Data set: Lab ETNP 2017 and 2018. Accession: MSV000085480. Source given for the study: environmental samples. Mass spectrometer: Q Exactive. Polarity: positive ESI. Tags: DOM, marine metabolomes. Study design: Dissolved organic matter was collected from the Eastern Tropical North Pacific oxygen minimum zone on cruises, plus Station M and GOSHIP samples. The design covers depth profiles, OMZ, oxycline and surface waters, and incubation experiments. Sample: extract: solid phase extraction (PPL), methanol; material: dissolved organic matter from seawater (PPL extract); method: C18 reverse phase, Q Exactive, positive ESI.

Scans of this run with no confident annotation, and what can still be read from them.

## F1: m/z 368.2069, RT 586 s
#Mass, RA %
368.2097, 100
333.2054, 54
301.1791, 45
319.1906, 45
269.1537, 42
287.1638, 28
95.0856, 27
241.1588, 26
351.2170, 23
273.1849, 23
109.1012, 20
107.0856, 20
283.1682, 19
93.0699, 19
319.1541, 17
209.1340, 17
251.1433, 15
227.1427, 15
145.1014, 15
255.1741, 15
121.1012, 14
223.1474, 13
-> Ion C19H30NO6+, likely [M+NH4]+ of C19H26O6; structure open.
Peaks:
- m/z 93.0699 C7H9+
- m/z 95.0856 C7H11+
- m/z 107.0856 C8H11+
- m/z 109.1012 C8H13+
- m/z 121.1012 C9H13+
- m/z 223.1474 C17H19+
- m/z 227.1427 C16H19O+
- m/z 241.1588 C17H21O+
- m/z 251.1433 C18H19O+
- m/z 255.1741 C18H23O+
- m/z 269.1537 C18H21O2+ (CH9NO4 lost)
- m/z 273.1849 C18H25O2+ (CH5NO4 lost)
- m/z 287.1638 C18H23O3+ (CH7NO3 lost)
- m/z 319.1541 C18H23O5+ (CH7NO lost)
- m/z 368.2097 C19H30NO6+ precursor

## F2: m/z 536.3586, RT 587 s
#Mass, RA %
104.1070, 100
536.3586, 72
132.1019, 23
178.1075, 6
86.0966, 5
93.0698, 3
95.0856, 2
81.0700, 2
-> [M+H]+ of C30H49NO7; probably LDGCC 20:5, CCC=CCC=CCC=CCC=CCC=CCCCC(=O)OCC(O)COC(OCC[N+](C)(C)C)C(=O)[O-] or a near isomer. This scan alone may not settle the call.
Peaks:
- m/z 86.0966 C5H12N+
- m/z 104.1070 C5H14NO+
- m/z 132.1019 C6H14NO2+
- m/z 178.1075 C7H16NO4+
- m/z 536.3586 C30H50NO7+ precursor
Structure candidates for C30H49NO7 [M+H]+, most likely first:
- LDGCC 20:5, CCC=CCC=CCC=CCC=CCC=CCCCC(=O)OCC(O)COC(OCC[N+](C)(C)C)C(=O)[O-] (0.19)
- something else (0.81)

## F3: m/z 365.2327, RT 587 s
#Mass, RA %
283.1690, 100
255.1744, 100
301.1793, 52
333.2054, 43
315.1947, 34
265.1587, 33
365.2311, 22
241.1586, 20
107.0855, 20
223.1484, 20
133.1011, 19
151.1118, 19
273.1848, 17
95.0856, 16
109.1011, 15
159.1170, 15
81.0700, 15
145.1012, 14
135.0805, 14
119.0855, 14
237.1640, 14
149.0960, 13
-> Ion C21H33O5+, likely [M+H]+ of C21H32O5; structure open.
Peaks:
- m/z 81.0700 C6H9+
- m/z 95.0856 C7H11+
- m/z 107.0855 C8H11+
- m/z 109.1011 C8H13+
- m/z 119.0855 C9H11+
- m/z 135.0805 C9H11O+
- m/z 149.0960 C10H13O+
- m/z 151.1118 C10H15O+
- m/z 159.1170 C12H15+
- m/z 237.1640 C18H21+
- m/z 255.1744 C18H23O+
- m/z 265.1587 C19H21O+
- m/z 273.1848 C18H25O2+ (C3H8O3 lost)
- m/z 283.1690 C19H23O2+ (C2H10O3 lost)
- m/z 301.1793 C19H25O3+ (C2H8O2 lost)
- m/z 315.1947 C20H27O3+ (CH6O2 lost)
- m/z 333.2054 C20H29O4+ (CH4O lost)
- m/z 365.2311 C21H33O5+ precursor

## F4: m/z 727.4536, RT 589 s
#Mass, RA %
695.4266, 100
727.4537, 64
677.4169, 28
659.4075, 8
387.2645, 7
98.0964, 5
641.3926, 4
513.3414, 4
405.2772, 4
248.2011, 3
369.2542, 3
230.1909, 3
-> Losses from the precursor: CH4O to 695.4266. Candidate ion formulas, none certain: C41H63N2O9+ 0.15. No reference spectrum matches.

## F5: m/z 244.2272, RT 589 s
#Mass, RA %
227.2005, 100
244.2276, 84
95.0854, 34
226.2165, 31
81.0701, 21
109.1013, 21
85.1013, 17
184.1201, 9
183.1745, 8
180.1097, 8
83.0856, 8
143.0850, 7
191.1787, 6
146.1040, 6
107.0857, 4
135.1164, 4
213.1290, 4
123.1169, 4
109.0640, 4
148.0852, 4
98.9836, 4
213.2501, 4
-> [M+H]+ of C14H29NO2; a weak lead is N-lauroylethanolamine, CCCCCCCCCCCC(=O)NCCO or something close to it. Class: Organonitrogen compounds.
Peaks:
- m/z 81.0701 C6H9+
- m/z 83.0856 C6H11+
- m/z 85.1013 C6H13+
- m/z 95.0854 C7H11+
- m/z 107.0857 C8H11+
- m/z 109.1013 C8H13+
- m/z 123.1169 C9H15+
- m/z 183.1745 C12H23O+ (C2H7NO lost)
- m/z 191.1787 C14H23+ (2 H2O + NH3 lost)
- m/z 226.2165 C14H28NO+ (H2O lost)
- m/z 227.2005 C14H27O2+ (NH3 lost)
- m/z 244.2276 C14H30NO2+ precursor
Structure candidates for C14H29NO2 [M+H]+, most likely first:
- N-lauroylethanolamine, CCCCCCCCCCCC(=O)NCCO (0.50)
- N-(3-hydroxypropyl)undecanamide, CCCCCCCCCCC(=O)NCCCO (0.11)
- 2-aminoethyl dodecanoate, CCCCCCCCCCCC(=O)OCCN (0.05)
- something else (0.34)

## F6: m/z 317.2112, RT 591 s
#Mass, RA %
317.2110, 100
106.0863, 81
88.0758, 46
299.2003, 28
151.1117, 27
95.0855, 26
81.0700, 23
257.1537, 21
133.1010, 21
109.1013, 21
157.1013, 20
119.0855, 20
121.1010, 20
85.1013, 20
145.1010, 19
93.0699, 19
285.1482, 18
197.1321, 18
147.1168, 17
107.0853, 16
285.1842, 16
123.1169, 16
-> Ion C20H29O3+, likely [M+H]+ of C20H28O3; structure open.
Peaks:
- m/z 81.0700 C6H9+
- m/z 85.1013 C6H13+
- m/z 93.0699 C7H9+
- m/z 95.0855 C7H11+
- m/z 107.0853 C8H11+
- m/z 109.1013 C8H13+
- m/z 119.0855 C9H11+
- m/z 121.1010 C9H13+
- m/z 123.1169 C9H15+
- m/z 147.1168 C11H15+
- m/z 151.1117 C10H15O+
- m/z 157.1013 C12H13+
- m/z 197.1321 C15H17+
- m/z 257.1537 C17H21O2+ (C3H8O lost)
- m/z 285.1842 C19H25O2+ (CH4O lost)
- m/z 299.2003 C20H27O2+ (H2O lost)
- m/z 317.2110 C20H29O3+ precursor
Structure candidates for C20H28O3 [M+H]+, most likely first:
- CC(C)(O)c1ccc2c(c1)CCC1C(C)(C(=O)O)CCCC21C (0.45)
- 12-hydroxy-kaura-9(11),16-dien-18-oic acid, C=C1CC23CCC4C(C)(C(=O)O)CCCC4(C)C2=CC(O)C1C3 (0.19)
- CC1(C(=O)O)CCCC2(C)C3=CCC4CC3(C=C4CO)CCC12 (0.09)
- CC(C)c1ccc2c(c1)C(O)CC1C(C)(C(=O)O)CCCC21C (0.09)
- C=C1CC23CC1CC=C2C1(C)CCCC(C)(C(=O)O)C1CC3O (0.04)
- something else (0.14)

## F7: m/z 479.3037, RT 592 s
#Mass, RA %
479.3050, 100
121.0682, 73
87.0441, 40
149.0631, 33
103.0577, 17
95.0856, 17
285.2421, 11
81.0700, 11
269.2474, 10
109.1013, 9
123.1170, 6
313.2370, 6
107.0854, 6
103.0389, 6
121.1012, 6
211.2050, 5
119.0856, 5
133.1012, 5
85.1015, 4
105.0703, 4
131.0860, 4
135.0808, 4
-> Candidate ion formulas, none certain: C24H47O7S+ 0.80. Top candidate: [M+H]+ of C24H46O7S. If C24H47O7S+: fragments: 313.2370 C18H33O4+, 285.2421 C17H33O3+, 269.2474 C17H33O2+, 211.2050 C14H27O+, 149.0631 C6H13O2S+, 135.0808 C9H11O+, 131.0860 C10H11+, 123.1170 C9H15+, 121.1012 C9H13+, 121.0682 C5H13OS+, 119.0856 C9H11+, 109.1013 C8H13+, 107.0854 C8H11+, 105.0703 C8H9+, 103.0577 C5H11S+, 103.0389 C4H7O3+, 95.0856 C7H11+, 87.0441 C4H7O2+, 85.1015 C6H13+, 81.0700 C6H9+. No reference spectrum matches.

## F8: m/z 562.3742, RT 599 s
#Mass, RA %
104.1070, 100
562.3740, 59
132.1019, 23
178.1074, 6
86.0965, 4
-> [M+H]+ of C32H51NO7; a weak lead is LDGCC 22:6, CCC=CCC=CCC=CCC=CCC=CCC=CCCC(=O)OCC(O)COC(OCC[N+](C)(C)C)C(=O)[O-] or something close to it. Class: Glycerolipids.
Peaks:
- m/z 86.0965 C5H12N+
- m/z 104.1070 C5H14NO+
- m/z 132.1019 C6H14NO2+
- m/z 178.1074 C7H16NO4+
- m/z 562.3740 C32H52NO7+ precursor
Structure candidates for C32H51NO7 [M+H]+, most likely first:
- LDGCC 22:6, CCC=CCC=CCC=CCC=CCC=CCC=CCCC(=O)OCC(O)COC(OCC[N+](C)(C)C)C(=O)[O-] (0.66)
- CCC=CCC=CCC=CCC=CCC=CCC=CCCC(=O)OC(CO)COC(OCC[N+](C)(C)C)C(=O)[O-] (in silico) (0.03)
- something else (0.31)

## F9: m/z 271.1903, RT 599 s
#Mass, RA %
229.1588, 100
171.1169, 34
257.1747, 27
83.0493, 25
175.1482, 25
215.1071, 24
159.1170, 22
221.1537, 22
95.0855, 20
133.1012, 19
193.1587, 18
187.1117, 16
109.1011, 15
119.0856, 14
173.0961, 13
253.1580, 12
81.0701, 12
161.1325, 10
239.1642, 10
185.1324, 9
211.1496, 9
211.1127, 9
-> Ion C15H27O4+, likely [M+H]+ of C15H26O4; structure open.
Peaks:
- m/z 81.0701 C6H9+
- m/z 83.0493 C5H7O+
- m/z 95.0855 C7H11+
- m/z 109.1011 C8H13+
- m/z 119.0856 C9H11+
- m/z 159.1170 C12H15+
- m/z 161.1325 C12H17+
- m/z 171.1169 C13H15+
- m/z 173.0961 C12H13O+ (C3H14O3 lost)
- m/z 175.1482 C13H19+ (C2H8O4 lost)
- m/z 185.1324 C14H17+ (CH10O4 lost)
- m/z 187.1117 C13H15O+ (C2H12O3 lost)
- m/z 193.1587 C13H21O+ (C2H6O3 lost)
- m/z 221.1537 C14H21O2+ (CH6O2 lost)
- m/z 239.1642 C14H23O3+ (CH4O lost)
- m/z 257.1747 C14H25O4+ (CH2 lost)

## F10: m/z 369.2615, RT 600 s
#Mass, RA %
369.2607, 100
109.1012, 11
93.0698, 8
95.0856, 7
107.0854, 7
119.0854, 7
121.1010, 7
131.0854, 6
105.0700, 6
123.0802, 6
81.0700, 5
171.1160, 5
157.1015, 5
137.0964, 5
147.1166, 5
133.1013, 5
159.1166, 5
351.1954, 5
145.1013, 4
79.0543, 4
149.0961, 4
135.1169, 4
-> Ion C19H38NaO5+, likely [M+Na]+ of C19H38O5; structure open. Class: Fatty Acyls. Another ion of the same compound would help confirm this.
Peaks:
- m/z 79.0543 C6H7+
- m/z 81.0700 C6H9+
- m/z 93.0698 C7H9+
- m/z 95.0856 C7H11+
- m/z 105.0700 C8H9+
- m/z 107.0854 C8H11+
- m/z 109.1012 C8H13+
- m/z 119.0854 C9H11+
- m/z 121.1010 C9H13+
- m/z 123.0802 C8H11O+
- m/z 131.0854 C10H11+
- m/z 135.1169 C10H15+
- m/z 137.0964 C9H13O+
- m/z 147.1166 C11H15+
- m/z 149.0961 C10H13O+
- m/z 157.1015 C12H13+
- m/z 159.1166 C12H15+
- m/z 171.1160 C13H15+
- m/z 369.2607 C19H38NaO5+ precursor

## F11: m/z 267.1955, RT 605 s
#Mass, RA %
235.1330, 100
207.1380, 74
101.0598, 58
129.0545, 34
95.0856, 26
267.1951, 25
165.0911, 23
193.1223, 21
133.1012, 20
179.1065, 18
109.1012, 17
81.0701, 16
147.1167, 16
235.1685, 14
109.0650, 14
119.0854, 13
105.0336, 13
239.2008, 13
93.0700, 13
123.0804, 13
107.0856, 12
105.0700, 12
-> The ion is C16H27O3+.
Peaks:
- m/z 81.0701 C6H9+
- m/z 93.0700 C7H9+
- m/z 95.0856 C7H11+
- m/z 101.0598 C5H9O2+
- m/z 105.0336 C7H5O+
- m/z 105.0700 C8H9+
- m/z 107.0856 C8H11+
- m/z 109.0650 C7H9O+
- m/z 109.1012 C8H13+
- m/z 119.0854 C9H11+
- m/z 123.0804 C8H11O+
- m/z 129.0545 C6H9O3+
- m/z 147.1167 C11H15+
- m/z 165.0911 C10H13O2+
- m/z 179.1065 C11H15O2+ (C5H12O lost)
- m/z 193.1223 C12H17O2+ (C4H10O lost)
- m/z 207.1380 C13H19O2+ (C3H8O lost)
- m/z 235.1685 C15H23O2+ (CH4O lost)
- m/z 239.2008 C15H27O2+ (CO lost)
- m/z 267.1951 C16H27O3+ precursor

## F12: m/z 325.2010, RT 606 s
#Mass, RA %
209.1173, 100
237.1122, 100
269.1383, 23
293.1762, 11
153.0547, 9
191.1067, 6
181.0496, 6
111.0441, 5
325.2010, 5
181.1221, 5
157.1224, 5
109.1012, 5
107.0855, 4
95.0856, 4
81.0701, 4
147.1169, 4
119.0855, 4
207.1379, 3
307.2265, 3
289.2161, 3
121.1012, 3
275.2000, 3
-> Ion C18H29O5+, likely [M+H]+ of C18H28O5; structure open.
Peaks:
- m/z 81.0701 C6H9+
- m/z 95.0856 C7H11+
- m/z 107.0855 C8H11+
- m/z 109.1012 C8H13+
- m/z 111.0441 C6H7O2+
- m/z 153.0547 C8H9O3+
- m/z 157.1224 C9H17O2+
- m/z 181.0496 C9H9O4+
- m/z 181.1221 C11H17O2+
- m/z 191.1067 C12H15O2+
- m/z 209.1173 C12H17O3+
- m/z 237.1122 C13H17O4+ (C5H12O lost)
- m/z 269.1383 C14H21O5+ (C4H8 lost)
- m/z 325.2010 C18H29O5+ precursor

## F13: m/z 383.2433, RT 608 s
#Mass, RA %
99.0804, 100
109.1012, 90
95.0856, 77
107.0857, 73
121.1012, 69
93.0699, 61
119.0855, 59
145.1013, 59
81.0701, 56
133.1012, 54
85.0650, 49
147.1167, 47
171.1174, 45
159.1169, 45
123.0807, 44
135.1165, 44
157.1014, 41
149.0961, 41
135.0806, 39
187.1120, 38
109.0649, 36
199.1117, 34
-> Ion C21H35O6+, likely [M+H]+ of C21H34O6; structure open.
Peaks:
- m/z 81.0701 C6H9+
- m/z 85.0650 C5H9O+
- m/z 93.0699 C7H9+
- m/z 95.0856 C7H11+
- m/z 99.0804 C6H11O+
- m/z 107.0857 C8H11+
- m/z 109.0649 C7H9O+
- m/z 109.1012 C8H13+
- m/z 119.0855 C9H11+
- m/z 121.1012 C9H13+
- m/z 123.0807 C8H11O+
- m/z 135.0806 C9H11O+
- m/z 135.1165 C10H15+
- m/z 147.1167 C11H15+
- m/z 149.0961 C10H13O+
- m/z 157.1014 C12H13+
- m/z 159.1169 C12H15+
- m/z 171.1174 C13H15+
- m/z 187.1120 C13H15O+
- m/z 199.1117 C14H15O+

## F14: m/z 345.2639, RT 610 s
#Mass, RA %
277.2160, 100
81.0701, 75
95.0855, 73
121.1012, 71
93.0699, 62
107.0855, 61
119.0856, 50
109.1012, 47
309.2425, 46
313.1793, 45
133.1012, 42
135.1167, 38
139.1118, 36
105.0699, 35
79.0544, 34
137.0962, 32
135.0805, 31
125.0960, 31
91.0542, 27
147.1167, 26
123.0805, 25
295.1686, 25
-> Tentatively the lipid FA 18:1;O3 methyl ester (C19H36O5, [M+H]+).
Peaks:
- m/z 79.0544 C6H7+
- m/z 81.0701 C6H9+
- m/z 91.0542 C7H7+
- m/z 93.0699 C7H9+
- m/z 95.0855 C7H11+
- m/z 105.0699 C8H9+
- m/z 107.0855 C8H11+
- m/z 109.1012 C8H13+
- m/z 119.0856 C9H11+
- m/z 121.1012 C9H13+
- m/z 123.0805 C8H11O+
- m/z 125.0960 C8H13O+
- m/z 135.0805 C9H11O+
- m/z 135.1167 C10H15+
- m/z 137.0962 C9H13O+
- m/z 139.1118 C9H15O+
- m/z 147.1167 C11H15+
- m/z 277.2160 C18H29O2+ (CH8O3 lost)
- m/z 309.2425 C19H33O3+ (2 H2O lost)

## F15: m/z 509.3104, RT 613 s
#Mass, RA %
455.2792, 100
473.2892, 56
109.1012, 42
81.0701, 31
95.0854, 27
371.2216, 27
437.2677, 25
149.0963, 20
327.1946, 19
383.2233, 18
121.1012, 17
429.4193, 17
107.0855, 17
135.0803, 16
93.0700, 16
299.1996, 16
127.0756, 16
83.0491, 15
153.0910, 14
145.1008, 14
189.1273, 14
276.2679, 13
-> Ion C28H45O8+, likely [M+H]+ of C28H44O8; structure open.
Peaks:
- m/z 81.0701 C6H9+
- m/z 83.0491 C5H7O+
- m/z 93.0700 C7H9+
- m/z 95.0854 C7H11+
- m/z 107.0855 C8H11+
- m/z 109.1012 C8H13+
- m/z 121.1012 C9H13+
- m/z 127.0756 C7H11O2+
- m/z 135.0803 C9H11O+
- m/z 149.0963 C10H13O+
- m/z 153.0910 C9H13O2+
- m/z 189.1273 C13H17O+
- m/z 299.1996 C20H27O2+
- m/z 437.2677 C28H37O4+ (H8O4 lost)
- m/z 455.2792 C28H39O5+ (3 H2O lost)
- m/z 473.2892 C28H41O6+ (2 H2O lost)

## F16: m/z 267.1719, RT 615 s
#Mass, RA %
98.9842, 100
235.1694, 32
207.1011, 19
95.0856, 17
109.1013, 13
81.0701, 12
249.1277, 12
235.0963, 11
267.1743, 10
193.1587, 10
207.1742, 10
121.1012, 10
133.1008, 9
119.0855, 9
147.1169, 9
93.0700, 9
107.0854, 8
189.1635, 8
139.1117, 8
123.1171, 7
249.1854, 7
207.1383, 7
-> Tentatively Tributyl phosphate, CCCCOP(=O)(OCCCC)OCCCC (C12H27O4P, [M+H]+). Class: Organic phosphoric acids and derivatives. This scan alone may not settle the call.
Peaks:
- m/z 81.0701 C6H9+
- m/z 93.0700 C7H9+
- m/z 95.0856 C7H11+
- m/z 98.9842 H4O4P+
- m/z 107.0854 C8H11+
- m/z 109.1013 C8H13+
- m/z 119.0855 C9H11+
- m/z 121.1012 C9H13+
- m/z 123.1171 C9H15+
- m/z 139.1117 C9H15O+
- m/z 147.1169 C11H15+
- m/z 267.1743 C12H28O4P+ precursor
Structure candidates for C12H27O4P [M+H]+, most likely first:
- Tributyl phosphate, CCCCOP(=O)(OCCCC)OCCCC (0.59)
- Triisobutyl phosphate, CC(C)COP(=O)(OCC(C)C)OCC(C)C (0.07)
- something else (0.34)

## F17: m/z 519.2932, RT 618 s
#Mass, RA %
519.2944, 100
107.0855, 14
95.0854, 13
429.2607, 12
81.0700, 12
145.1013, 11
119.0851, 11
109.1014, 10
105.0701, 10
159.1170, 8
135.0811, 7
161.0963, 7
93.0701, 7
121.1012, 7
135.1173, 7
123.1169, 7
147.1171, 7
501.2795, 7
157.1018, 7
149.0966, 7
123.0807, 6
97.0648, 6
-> Ion C27H44NaO8+, likely [M+Na]+ of C27H44O8; structure open.
Peaks:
- m/z 81.0700 C6H9+
- m/z 93.0701 C7H9+
- m/z 95.0854 C7H11+
- m/z 97.0648 C6H9O+
- m/z 105.0701 C8H9+
- m/z 107.0855 C8H11+
- m/z 109.1014 C8H13+
- m/z 119.0851 C9H11+
- m/z 121.1012 C9H13+
- m/z 123.0807 C8H11O+
- m/z 123.1169 C9H15+
- m/z 135.0811 C9H11O+
- m/z 135.1173 C10H15+
- m/z 147.1171 C11H15+
- m/z 149.0966 C10H13O+
- m/z 157.1018 C12H13+
- m/z 159.1170 C12H15+
- m/z 161.0963 C11H13O+
- m/z 429.2607 C24H38NaO5+ (C3H6O3 lost)
- m/z 519.2944 C27H44NaO8+ precursor

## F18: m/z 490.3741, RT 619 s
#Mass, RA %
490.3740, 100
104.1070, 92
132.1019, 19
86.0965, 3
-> [M+H]+ of C26H51NO7; probably LDGCC 16:0, CCCCCCCCCCCCCCCC(=O)OCC(O)COC(OCC[N+](C)(C)C)C(=O)[O-] or a near isomer.
Peaks:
- m/z 104.1070 C5H14NO+
- m/z 132.1019 C6H14NO2+
- m/z 490.3740 C26H52NO7+ precursor
Structure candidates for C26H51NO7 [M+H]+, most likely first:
- LDGCC 16:0, CCCCCCCCCCCCCCCC(=O)OCC(O)COC(OCC[N+](C)(C)C)C(=O)[O-] (0.84)
- something else (0.16)

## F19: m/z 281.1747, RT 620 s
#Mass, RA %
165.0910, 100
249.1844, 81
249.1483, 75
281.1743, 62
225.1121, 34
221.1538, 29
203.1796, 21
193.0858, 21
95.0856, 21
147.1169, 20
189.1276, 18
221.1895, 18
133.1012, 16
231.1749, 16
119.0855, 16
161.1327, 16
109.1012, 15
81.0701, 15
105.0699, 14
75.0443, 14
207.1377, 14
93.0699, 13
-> Ion C16H25O4+, likely [M+H]+ of C16H24O4; structure open.
Peaks:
- m/z 75.0443 C3H7O2+
- m/z 81.0701 C6H9+
- m/z 93.0699 C7H9+
- m/z 95.0856 C7H11+
- m/z 105.0699 C8H9+
- m/z 109.1012 C8H13+
- m/z 119.0855 C9H11+
- m/z 147.1169 C11H15+
- m/z 161.1327 C12H17+
- m/z 165.0910 C10H13O2+
- m/z 189.1276 C13H17O+ (C3H8O3 lost)
- m/z 193.0858 C11H13O3+ (C5H12O lost)
- m/z 203.1796 C15H23+ (CH2O4 lost)
- m/z 207.1377 C13H19O2+ (C3H6O2 lost)
- m/z 221.1538 C14H21O2+ (C2H4O2 lost)
- m/z 225.1121 C12H17O4+ (C4H8 lost)
- m/z 249.1483 C15H21O3+ (CH4O lost)
- m/z 281.1743 C16H25O4+ precursor

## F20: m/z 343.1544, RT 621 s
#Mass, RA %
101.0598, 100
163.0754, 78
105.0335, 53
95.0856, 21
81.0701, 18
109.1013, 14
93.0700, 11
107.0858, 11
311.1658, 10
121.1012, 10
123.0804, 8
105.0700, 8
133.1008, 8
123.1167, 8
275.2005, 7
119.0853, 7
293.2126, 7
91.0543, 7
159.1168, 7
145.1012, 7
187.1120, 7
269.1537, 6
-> [M+H]+ of C20H22O5; a weak lead is Di(propylene glycol) dibenzoate, CC(COCC(C)OC(=O)c1ccccc1)OC(=O)c1ccccc1 or something close to it.
Peaks:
- m/z 81.0701 C6H9+
- m/z 91.0543 C7H7+
- m/z 93.0700 C7H9+
- m/z 95.0856 C7H11+
- m/z 101.0598 C5H9O2+
- m/z 105.0335 C7H5O+
- m/z 105.0700 C8H9+
- m/z 107.0858 C8H11+
- m/z 109.1013 C8H13+
- m/z 119.0853 C9H11+
- m/z 121.1012 C9H13+
- m/z 123.0804 C8H11O+
- m/z 123.1167 C9H15+
- m/z 159.1168 C12H15+
- m/z 163.0754 C10H11O2+
- m/z 187.1120 C13H15O+
- m/z 269.1537 C18H21O2+ (C2H2O3 lost)
Structure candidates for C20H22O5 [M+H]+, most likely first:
- Di(propylene glycol) dibenzoate, CC(COCC(C)OC(=O)c1ccccc1)OC(=O)c1ccccc1 (0.34)
- 2-(2-benzoyloxypropoxy)propyl benzoate, CC(COC(=O)c1ccccc1)OCC(C)OC(=O)c1ccccc1 (0.16)
- 3-(3-benzoyloxypropoxy)propyl benzoate, O=C(OCCCOCCCOC(=O)c1ccccc1)c1ccccc1 (0.12)
- something else (0.38)

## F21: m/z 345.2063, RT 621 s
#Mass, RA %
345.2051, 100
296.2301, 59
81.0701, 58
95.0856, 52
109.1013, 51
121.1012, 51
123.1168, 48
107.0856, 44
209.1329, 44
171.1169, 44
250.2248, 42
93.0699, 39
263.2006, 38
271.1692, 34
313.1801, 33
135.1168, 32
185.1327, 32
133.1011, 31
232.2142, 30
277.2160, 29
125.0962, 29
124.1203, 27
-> Tentative composition C21H29O4+.
Peaks:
- m/z 81.0701 C6H9+
- m/z 93.0699 C7H9+
- m/z 95.0856 C7H11+
- m/z 107.0856 C8H11+
- m/z 109.1013 C8H13+
- m/z 121.1012 C9H13+
- m/z 123.1168 C9H15+
- m/z 125.0962 C8H13O+
- m/z 135.1168 C10H15+
- m/z 171.1169 C13H15+
- m/z 185.1327 C14H17+
- m/z 209.1329 C16H17+
- m/z 263.2006 C17H27O2+ (C4H2O2 lost)
- m/z 271.1692 C18H23O2+ (C3H6O2 lost)
- m/z 313.1801 C20H25O3+ (CH4O lost)
- m/z 345.2051 C21H29O4+ precursor

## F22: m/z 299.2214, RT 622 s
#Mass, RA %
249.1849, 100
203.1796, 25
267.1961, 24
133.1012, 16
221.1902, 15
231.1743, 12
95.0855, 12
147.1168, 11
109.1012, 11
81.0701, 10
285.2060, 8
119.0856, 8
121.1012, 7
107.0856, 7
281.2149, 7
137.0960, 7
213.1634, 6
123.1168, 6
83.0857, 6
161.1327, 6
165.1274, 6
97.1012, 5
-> Tentatively the lipid FA 16:2;O2 methyl ester (C17H30O4, [M+H]+).
Peaks:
- m/z 81.0701 C6H9+
- m/z 83.0857 C6H11+
- m/z 95.0855 C7H11+
- m/z 97.1012 C7H13+
- m/z 107.0856 C8H11+
- m/z 109.1012 C8H13+
- m/z 119.0856 C9H11+
- m/z 121.1012 C9H13+
- m/z 123.1168 C9H15+
- m/z 137.0960 C9H13O+
- m/z 147.1168 C11H15+
- m/z 161.1327 C12H17+
- m/z 165.1274 C11H17O+
- m/z 203.1796 C15H23+ (C2H8O4 lost)
- m/z 213.1634 C16H21+ (CH10O4 lost)
- m/z 221.1902 C15H25O+ (C2H6O3 lost)
- m/z 231.1743 C16H23O+ (CH8O3 lost)
- m/z 249.1849 C16H25O2+ (CH6O2 lost)
- m/z 267.1961 C16H27O3+ (CH4O lost)
- m/z 285.2060 C16H29O4+ (CH2 lost)
